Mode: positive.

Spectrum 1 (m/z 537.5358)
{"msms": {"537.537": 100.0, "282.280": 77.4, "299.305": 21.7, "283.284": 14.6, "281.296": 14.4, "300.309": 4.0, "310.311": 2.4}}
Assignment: [M+H]+ of C34H68N2O2; a weak lead is N-[2-(hexadecanoylamino)ethyl]hexadecanamide, CCCCCCCCCCCCCCCC(=O)NCCNC(=O)CCCCCCCCCCCCCCC or something close to it. Class: Fatty Acyls. (p = 0.51). Retention 855 s.
Peaks: 281.296 = C18H37N2+ | 282.280 = C18H36NO+ | 299.305 = C18H39N2O+ | 537.537 = precursor
Possible structures for C34H68N2O2 [M+H]+ (probability): N-[2-(hexadecanoylamino)ethyl]hexadecanamide, CCCCCCCCCCCCCCCC(=O)NCCNC(=O)CCCCCCCCCCCCCCC: 40% | none of these: 60%

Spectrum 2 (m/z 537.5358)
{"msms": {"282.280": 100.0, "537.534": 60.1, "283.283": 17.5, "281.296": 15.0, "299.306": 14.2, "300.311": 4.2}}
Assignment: [M+H]+ of C34H68N2O2; a weak lead is N-[2-(hexadecanoylamino)ethyl]hexadecanamide, CCCCCCCCCCCCCCCC(=O)NCCNC(=O)CCCCCCCCCCCCCCC or something close to it. Class: Fatty Acyls. (p = 0.51). Retention 854 s.
Peaks: 281.296 = C18H37N2+ | 282.280 = C18H36NO+ | 299.306 = C18H39N2O+ | 537.534 = precursor
Possible structures for C34H68N2O2 [M+H]+ (probability): N-[2-(hexadecanoylamino)ethyl]hexadecanamide, CCCCCCCCCCCCCCCC(=O)NCCNC(=O)CCCCCCCCCCCCCCC: 40% | none of these: 60%

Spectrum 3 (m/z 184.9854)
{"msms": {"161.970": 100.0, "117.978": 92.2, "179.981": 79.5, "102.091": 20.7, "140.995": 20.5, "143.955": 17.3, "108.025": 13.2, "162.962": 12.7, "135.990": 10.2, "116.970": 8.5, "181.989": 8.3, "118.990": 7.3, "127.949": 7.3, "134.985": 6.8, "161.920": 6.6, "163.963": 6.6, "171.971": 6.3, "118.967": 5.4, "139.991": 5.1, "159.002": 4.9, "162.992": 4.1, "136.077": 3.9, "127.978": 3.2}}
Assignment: Reads as inorganic or metal-containing ion. (p = 0.80). Retention 858 s.

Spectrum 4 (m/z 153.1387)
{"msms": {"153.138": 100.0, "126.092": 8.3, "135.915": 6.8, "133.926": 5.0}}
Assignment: Ion formula probably C9H17N2+. Retention 826 s.

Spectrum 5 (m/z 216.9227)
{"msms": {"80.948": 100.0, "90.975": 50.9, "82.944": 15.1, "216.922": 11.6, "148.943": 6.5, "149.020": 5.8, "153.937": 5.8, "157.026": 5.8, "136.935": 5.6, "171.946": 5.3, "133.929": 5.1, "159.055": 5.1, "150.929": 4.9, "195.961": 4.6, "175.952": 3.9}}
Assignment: Reads as salt cluster ion (C2O2ClF3Na3+). (p = 0.97). Retention 863 s.

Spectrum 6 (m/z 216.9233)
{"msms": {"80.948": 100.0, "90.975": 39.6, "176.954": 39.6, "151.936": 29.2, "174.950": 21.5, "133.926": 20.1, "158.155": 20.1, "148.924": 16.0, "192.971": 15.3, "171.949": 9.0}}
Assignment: Reads as inorganic or metal-containing ion. (p = 0.80). Retention 831 s.

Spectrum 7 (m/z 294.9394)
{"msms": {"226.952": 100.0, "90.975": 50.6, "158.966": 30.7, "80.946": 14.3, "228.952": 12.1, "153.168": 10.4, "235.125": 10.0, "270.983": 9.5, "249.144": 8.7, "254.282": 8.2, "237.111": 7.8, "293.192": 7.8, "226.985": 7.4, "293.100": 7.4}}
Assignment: Reads as inorganic or metal-containing ion. (p = 0.80). Retention 863 s.

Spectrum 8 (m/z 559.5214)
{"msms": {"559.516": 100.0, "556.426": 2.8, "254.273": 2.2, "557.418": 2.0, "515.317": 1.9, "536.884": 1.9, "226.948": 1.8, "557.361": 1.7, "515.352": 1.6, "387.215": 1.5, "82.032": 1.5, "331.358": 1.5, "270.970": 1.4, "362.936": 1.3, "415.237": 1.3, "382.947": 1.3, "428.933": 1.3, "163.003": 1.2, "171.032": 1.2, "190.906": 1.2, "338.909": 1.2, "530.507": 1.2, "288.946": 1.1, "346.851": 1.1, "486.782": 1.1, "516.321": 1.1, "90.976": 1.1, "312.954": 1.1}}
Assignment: Ion formula probably C34H68N2NaO2+. This ion alone may not settle the call. Retention 849 s.

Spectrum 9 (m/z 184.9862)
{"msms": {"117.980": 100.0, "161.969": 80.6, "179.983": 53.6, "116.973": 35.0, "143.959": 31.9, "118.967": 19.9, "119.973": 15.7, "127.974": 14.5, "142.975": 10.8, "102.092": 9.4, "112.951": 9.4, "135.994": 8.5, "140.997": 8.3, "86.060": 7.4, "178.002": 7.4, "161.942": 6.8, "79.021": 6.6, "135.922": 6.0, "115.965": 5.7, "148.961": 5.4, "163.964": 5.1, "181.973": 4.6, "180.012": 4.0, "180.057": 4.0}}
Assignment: Reads as inorganic or metal-containing ion. (p = 0.80). Retention 861 s.

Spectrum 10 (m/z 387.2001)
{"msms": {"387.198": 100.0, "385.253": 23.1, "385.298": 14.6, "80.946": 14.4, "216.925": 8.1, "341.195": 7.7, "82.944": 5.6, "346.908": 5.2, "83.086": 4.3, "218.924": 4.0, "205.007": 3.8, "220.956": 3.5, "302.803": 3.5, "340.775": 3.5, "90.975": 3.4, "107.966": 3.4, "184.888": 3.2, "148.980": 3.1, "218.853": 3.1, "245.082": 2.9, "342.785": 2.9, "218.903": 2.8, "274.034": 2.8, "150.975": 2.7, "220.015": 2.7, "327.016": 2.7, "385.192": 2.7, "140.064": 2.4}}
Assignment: Precursor loses CH2O2 to 341.195. Retention 844 s.

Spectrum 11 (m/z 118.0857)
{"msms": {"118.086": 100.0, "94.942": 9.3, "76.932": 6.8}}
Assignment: Ion formula probably C5H12NO2+. A better scan would help confirm this. Retention 853 s.

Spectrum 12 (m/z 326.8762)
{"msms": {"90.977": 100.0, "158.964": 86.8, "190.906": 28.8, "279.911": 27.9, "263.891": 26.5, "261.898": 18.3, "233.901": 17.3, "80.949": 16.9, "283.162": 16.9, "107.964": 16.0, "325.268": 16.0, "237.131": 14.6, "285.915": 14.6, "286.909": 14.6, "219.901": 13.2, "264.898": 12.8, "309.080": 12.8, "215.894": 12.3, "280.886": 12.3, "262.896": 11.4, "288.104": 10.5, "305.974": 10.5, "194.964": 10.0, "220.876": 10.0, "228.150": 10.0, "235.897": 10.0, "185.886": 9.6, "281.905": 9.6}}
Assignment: Reads as inorganic or metal-containing ion. A better scan would help confirm this. (p = 0.77). Retention 848 s.

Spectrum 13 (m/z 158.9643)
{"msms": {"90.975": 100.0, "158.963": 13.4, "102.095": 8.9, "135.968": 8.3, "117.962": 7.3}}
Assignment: Reads as inorganic or metal-containing ion. (p = 0.80). Retention 853 s.

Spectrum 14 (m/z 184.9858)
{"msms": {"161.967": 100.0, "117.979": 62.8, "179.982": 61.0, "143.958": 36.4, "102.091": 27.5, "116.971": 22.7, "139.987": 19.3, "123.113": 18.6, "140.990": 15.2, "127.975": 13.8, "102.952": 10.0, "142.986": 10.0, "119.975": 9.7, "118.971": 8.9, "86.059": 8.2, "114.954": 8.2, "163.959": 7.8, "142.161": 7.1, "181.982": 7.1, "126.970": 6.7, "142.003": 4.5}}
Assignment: Reads as inorganic or metal-containing ion. (p = 0.80). Retention 826 s.

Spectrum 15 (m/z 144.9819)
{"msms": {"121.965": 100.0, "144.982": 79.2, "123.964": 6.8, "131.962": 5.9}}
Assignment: Reads as inorganic or metal-containing ion. (p = 0.80). Retention 843 s.

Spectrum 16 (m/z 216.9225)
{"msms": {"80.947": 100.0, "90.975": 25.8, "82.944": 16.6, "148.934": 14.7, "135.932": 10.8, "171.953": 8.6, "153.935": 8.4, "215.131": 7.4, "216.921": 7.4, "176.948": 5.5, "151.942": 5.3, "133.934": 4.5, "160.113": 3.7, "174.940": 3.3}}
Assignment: Reads as salt cluster ion (C2O2ClF3Na3+). (p = 0.97). Retention 862 s.

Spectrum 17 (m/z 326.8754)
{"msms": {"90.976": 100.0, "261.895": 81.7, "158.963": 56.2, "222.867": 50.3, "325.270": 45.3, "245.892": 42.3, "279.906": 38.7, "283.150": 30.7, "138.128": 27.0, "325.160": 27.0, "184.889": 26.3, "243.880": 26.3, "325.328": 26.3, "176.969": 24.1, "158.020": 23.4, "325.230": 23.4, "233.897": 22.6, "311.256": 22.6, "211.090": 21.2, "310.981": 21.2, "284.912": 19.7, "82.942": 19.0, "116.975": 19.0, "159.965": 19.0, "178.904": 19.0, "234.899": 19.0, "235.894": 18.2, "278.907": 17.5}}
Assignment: Reads as inorganic or metal-containing ion. A better scan would help confirm this. (p = 0.78). Retention 855 s.

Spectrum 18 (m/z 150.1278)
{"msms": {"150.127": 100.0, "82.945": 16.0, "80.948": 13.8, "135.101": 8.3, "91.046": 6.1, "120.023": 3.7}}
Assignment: Ion formula probably C10H16N+. Retention 856 s.

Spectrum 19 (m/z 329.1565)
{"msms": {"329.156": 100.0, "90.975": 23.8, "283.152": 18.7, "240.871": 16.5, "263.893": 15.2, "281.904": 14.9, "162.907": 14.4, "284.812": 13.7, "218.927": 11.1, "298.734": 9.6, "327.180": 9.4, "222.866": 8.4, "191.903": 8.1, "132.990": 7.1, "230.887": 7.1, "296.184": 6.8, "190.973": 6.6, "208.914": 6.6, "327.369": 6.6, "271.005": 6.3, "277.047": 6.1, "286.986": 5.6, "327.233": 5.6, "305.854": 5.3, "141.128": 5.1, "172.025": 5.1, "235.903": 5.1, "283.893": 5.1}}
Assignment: Precursor loses CH2O2 to 283.152. Retention 825 s.

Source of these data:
Acquired on: maXis
Run type: blank
Dataset: CalTech murine model autism study
Tags: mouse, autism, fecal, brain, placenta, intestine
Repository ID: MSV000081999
